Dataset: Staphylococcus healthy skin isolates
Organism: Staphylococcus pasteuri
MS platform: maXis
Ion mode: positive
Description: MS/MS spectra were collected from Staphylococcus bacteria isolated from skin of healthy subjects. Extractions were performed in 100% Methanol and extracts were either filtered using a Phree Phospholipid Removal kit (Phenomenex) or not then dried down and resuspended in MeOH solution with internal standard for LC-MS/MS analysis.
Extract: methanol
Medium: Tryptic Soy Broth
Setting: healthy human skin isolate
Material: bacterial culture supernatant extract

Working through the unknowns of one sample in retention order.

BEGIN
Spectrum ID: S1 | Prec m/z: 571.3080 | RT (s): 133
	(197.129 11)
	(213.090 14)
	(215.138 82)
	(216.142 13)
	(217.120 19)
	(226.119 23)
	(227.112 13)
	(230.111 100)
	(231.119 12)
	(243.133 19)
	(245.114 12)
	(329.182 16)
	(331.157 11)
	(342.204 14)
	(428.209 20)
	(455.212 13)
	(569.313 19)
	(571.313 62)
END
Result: Likely formula C25H42N6O9 ([M+H]+, ion C25H43N6O9+). This scan alone may not settle the call.
Assigned peaks: 197.129 = C10H17N2O2+; 215.138 = C10H19N2O3+; 226.119 = C10H16N3O3+; 455.212 = C20H31N4O8+; 571.313 = C25H43N6O9+ precursor
Possible structures for C25H42N6O9 [M+H]+ (probability): CCC(C)C(NC(=O)C(N)CCC(=O)O)C(=O)NC(C(=O)N1CCCC1C(=O)NC(CC(N)=O)C(=O)O)C(C)C 10%; not listed 90%

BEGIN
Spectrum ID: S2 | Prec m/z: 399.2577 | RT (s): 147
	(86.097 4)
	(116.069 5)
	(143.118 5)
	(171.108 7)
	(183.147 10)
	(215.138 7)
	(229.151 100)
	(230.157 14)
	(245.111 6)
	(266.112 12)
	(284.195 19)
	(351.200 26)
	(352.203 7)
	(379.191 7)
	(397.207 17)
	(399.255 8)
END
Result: Likely formula C19H34N4O5 ([M+H]+, ion C19H35N4O5+).

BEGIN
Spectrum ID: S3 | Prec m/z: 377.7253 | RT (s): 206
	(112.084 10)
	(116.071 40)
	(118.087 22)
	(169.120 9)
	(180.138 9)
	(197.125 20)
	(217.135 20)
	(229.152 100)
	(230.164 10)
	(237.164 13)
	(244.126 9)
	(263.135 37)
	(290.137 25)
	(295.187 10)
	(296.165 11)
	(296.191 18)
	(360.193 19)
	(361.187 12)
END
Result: Small ions: 118.087 C5H12NO2+, 116.071 C5H10NO2+.

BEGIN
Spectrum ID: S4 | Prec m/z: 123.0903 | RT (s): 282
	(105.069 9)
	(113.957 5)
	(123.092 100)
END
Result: Tentative composition C7H11N2+. May be an in-source fragment.
